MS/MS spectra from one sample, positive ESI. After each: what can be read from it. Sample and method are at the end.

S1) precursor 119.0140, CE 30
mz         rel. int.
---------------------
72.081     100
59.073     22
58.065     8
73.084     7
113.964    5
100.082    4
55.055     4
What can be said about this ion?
Formula: undetermined. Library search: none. The spectrum may be mixed. Elutes at 277 s.

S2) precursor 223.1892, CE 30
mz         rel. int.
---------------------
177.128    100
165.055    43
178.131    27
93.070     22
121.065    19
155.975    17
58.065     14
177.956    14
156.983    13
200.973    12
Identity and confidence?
The ion is C14H24NO+. What was isolated is the M+1 isotope of that ion. The spectrum may be mixed. Elutes at 271 s.

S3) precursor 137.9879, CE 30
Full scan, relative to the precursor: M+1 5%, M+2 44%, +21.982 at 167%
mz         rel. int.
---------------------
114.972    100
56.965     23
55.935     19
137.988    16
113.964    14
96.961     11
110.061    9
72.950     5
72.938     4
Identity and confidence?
Likely inorganic or metal-containing ion. Elutes at 272 s.

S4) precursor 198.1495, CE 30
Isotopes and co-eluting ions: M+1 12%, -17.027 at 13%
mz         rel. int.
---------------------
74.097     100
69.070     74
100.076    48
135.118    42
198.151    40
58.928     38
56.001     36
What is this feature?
C11H20NO2+; most likely C11H19NO2 as [M+H]+. No structure assigned. Elutes at 269 s.
Annotated peaks: m/z 69.070 C5H9+ | m/z 74.097 C4H12N+ | m/z 100.076 C5H10NO+ loss of C6H10O | m/z 135.118 C10H15+ loss of CH5NO2 | m/z 198.151 precursor

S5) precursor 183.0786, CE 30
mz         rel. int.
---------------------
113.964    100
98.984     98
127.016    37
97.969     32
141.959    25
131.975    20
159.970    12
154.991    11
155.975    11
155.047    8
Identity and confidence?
Ion formula probably C6H16O4P+. A better scan would help confirm this. Much of the strong signal is not assigned to this ion. The spectrum may be mixed. Elutes at 275 s.

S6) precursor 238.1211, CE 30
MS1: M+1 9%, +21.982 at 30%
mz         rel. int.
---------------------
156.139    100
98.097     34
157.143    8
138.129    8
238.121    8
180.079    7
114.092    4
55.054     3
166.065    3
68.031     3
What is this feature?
Ion formula probably C11H21KNO2+. Another ion of the same compound would help confirm this. Elutes at 280 s.
Annotated peaks: m/z 98.097 C6H12N+ | m/z 138.129 C9H16N+ loss of C2H5KO2 | m/z 156.139 C9H18NO+ loss of C2H3KO | m/z 180.079 C8H15KNO+ loss of C3H6O | m/z 238.121 precursor

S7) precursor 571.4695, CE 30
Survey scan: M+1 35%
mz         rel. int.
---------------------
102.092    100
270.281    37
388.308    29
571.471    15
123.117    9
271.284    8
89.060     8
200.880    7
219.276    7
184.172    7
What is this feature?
Ion formula probably C32H63N2O6+. Elutes at 283 s.
Annotated peaks: m/z 102.092 C5H12NO+ | m/z 123.117 C9H15+ | m/z 270.281 C17H36NO+ | m/z 571.471 precursor

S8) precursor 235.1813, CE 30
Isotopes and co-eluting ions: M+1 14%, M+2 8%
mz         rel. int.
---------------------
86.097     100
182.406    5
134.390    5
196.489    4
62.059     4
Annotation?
C14H23N2O+; most likely C14H22N2O as [M+H]+. No structure assigned. A better scan would help confirm this. Elutes at 280 s.
Annotated peaks: m/z 62.059 C2H8NO+ | m/z 86.097 C5H12N+

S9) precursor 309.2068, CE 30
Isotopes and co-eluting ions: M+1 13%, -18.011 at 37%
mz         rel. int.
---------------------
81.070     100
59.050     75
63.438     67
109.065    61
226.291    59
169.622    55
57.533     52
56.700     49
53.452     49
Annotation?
Ion formula probably C18H29O4+. Much of the strong signal is not assigned to this ion. Elutes at 270 s.

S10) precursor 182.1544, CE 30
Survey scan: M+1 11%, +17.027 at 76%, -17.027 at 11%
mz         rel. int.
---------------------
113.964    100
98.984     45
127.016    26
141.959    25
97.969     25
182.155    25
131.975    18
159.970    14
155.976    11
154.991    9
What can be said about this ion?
Ion formula probably C11H20NO+. Another ion of the same compound would help confirm this. Much of the strong signal is not assigned to this ion. Elutes at 277 s.

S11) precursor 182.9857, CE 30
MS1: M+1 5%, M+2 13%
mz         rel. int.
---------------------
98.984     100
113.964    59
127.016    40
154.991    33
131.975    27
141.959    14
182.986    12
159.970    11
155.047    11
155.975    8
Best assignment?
Likely inorganic or metal-containing ion. Elutes at 276 s.

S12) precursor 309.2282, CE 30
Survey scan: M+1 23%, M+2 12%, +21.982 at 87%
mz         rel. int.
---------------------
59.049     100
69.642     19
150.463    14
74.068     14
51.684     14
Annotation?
Tentatively PPG (5), CC(O)COC(C)COC(C)COC(C)COC(C)CO (C15H32O6, [M+H]+). A better scan would help confirm this. Elutes at 273 s.
Possible structures for C15H32O6 [M+H]+ (probability): PPG (5), CC(O)COC(C)COC(C)COC(C)COC(C)CO: 63% | CC(O)COC(C)COCC(C)OCC(C)OCC(C)O: 5% | not listed: 32%
Annotated peaks: m/z 59.049 C3H7O+

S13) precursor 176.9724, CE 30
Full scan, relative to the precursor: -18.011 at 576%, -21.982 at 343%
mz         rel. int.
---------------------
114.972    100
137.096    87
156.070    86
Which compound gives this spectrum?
Likely inorganic or metal-containing ion. A better scan would help confirm this. Elutes at 270 s.

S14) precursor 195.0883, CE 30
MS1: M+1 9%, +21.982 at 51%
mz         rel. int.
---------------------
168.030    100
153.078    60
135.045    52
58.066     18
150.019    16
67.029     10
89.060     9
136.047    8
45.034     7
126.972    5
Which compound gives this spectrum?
Ion formula probably C8H11N4O2+. Elutes at 279 s.

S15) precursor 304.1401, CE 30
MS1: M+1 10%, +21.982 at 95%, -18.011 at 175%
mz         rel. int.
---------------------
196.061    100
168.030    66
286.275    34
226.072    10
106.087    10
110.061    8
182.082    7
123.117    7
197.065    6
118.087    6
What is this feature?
The ion is C13H22NO7+. Another ion of the same compound would help confirm this. Much of the strong signal is not assigned to this ion. Elutes at 279 s.

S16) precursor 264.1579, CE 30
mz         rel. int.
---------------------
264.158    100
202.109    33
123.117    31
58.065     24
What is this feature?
Ion formula probably C13H23NNaO3+. Another ion of the same compound would help confirm this. The spectrum may be mixed. Elutes at 284 s.
Annotated peaks: m/z 58.065 C3H8N+ | m/z 123.117 C9H15+ | m/z 264.158 precursor

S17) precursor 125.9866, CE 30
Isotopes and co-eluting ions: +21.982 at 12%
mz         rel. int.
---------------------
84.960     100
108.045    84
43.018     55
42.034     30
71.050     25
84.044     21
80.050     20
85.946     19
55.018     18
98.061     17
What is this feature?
Likely inorganic or metal-containing ion. Elutes at 275 s.

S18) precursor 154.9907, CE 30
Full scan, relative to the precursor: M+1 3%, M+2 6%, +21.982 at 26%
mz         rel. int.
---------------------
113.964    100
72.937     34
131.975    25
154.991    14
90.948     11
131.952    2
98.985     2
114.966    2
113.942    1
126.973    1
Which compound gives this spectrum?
Likely inorganic or metal-containing ion. Elutes at 274 s.

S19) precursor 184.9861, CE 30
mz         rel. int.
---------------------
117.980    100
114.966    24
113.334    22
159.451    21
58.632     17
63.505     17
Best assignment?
Likely inorganic or metal-containing ion. A better scan would help confirm this. The spectrum may be mixed. Elutes at 278 s.

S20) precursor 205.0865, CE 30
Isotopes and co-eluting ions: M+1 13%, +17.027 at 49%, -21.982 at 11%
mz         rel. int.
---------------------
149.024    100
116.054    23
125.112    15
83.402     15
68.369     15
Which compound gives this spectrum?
The ion is C12H13O3+. Elutes at 278 s.
Possible structures for C12H14O4 [M+H-H2O]+ (probability): Monobutyl phthalate, CCCCOC(=O)c1ccccc1C(=O)O: 12% | not listed: 88%
Annotated peaks: m/z 149.024 C8H5O3+ loss of C4H8

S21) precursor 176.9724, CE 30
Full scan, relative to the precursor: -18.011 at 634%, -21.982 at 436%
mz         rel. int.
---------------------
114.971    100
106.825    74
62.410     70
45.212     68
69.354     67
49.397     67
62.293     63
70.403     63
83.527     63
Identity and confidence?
Likely inorganic or metal-containing ion. A better scan would help confirm this. Elutes at 275 s.

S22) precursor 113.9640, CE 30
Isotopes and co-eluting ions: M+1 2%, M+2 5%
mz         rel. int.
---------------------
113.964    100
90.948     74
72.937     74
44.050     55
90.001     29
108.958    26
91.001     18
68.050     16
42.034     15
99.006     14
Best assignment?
Reads as iron adduct ion (FeC2H4NO+). Elutes at 274 s.

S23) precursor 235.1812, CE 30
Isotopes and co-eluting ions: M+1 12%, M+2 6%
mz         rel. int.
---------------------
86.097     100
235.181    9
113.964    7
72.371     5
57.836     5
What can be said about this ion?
C14H23N2O+; most likely C14H22N2O as [M+H]+. No structure assigned. A better scan would help confirm this. Elutes at 276 s.
Annotated peaks: m/z 86.097 C5H12N+ | m/z 235.181 precursor

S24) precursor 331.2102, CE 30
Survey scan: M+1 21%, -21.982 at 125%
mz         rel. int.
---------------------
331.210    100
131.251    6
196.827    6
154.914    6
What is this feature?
The ion is C15H32NaO6+. Another ion of the same compound would help confirm this. Elutes at 273 s.

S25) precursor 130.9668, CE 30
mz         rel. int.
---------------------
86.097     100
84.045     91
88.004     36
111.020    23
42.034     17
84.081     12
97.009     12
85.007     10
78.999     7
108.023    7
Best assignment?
Formula: undetermined. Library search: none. The spectrum may be mixed. Elutes at 275 s.

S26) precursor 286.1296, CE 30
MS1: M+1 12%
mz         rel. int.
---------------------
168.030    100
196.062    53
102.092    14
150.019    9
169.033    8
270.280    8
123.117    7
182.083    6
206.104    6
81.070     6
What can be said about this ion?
C13H20NO6+; most likely C13H19NO6 as [M+H]+. No structure assigned. Elutes at 279 s.
Annotated peaks: m/z 81.070 C6H9+ | m/z 102.092 C5H12NO+ | m/z 123.117 C9H15+ | m/z 150.019 C7H4NO3+ | m/z 168.030 C7H6NO4+ | m/z 196.062 C9H10NO4+ loss of C4H10O2 | m/z 206.104 C8H16NO5+ loss of C5H4O

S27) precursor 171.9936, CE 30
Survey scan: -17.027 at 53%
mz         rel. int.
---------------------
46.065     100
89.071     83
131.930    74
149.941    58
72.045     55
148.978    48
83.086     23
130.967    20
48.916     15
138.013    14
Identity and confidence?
Formula: undetermined. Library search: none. Elutes at 276 s.

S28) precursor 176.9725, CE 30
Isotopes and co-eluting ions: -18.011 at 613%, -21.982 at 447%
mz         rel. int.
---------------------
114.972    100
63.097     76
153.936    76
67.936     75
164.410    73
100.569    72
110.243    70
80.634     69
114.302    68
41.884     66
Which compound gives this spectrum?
Likely inorganic or metal-containing ion. A better scan would help confirm this. Elutes at 280 s.

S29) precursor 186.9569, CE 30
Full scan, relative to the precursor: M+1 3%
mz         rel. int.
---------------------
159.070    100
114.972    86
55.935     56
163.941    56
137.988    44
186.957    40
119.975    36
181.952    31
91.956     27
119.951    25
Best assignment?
Likely inorganic or metal-containing ion. Elutes at 281 s.

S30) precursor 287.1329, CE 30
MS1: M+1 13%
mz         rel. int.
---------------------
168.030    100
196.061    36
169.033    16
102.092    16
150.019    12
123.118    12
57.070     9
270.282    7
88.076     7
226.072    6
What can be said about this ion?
C13H20NO6+; most likely C13H19NO6 as [M+H]+. No structure assigned. What was isolated is the M+1 isotope of that ion. Elutes at 280 s.

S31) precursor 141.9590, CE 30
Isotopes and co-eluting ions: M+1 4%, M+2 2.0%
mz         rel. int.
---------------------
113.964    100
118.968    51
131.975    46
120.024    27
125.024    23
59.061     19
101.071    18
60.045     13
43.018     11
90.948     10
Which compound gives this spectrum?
Likely inorganic or metal-containing ion. Elutes at 278 s.

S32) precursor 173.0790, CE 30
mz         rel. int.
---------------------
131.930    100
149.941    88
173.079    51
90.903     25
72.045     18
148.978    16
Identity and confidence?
Likely inorganic or metal-containing ion. A better scan would help confirm this. The spectrum may be mixed. Elutes at 281 s.

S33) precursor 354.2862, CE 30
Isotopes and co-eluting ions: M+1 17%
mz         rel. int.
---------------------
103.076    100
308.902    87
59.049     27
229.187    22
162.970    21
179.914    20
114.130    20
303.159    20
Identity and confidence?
Low-mass fragments fit 103.076 C5H11O2+, 59.049 C3H7O+. Formula: undetermined. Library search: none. Elutes at 275 s.

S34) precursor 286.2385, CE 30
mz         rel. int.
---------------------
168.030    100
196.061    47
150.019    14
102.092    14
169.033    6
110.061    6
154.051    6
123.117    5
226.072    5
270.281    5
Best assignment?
Likely multiply charged ion. Another ion of the same compound would help confirm this. The spectrum may be mixed. Elutes at 280 s.

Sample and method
Instrument: Thermo Orbitrap Exploris 120
Method: positive ion mode
Material: sterilized milk culture
Treatment: thermophilic isolate inoculated, 55 C for 48 hours
Strain: isolate BR2
Group: thermophile
Sample: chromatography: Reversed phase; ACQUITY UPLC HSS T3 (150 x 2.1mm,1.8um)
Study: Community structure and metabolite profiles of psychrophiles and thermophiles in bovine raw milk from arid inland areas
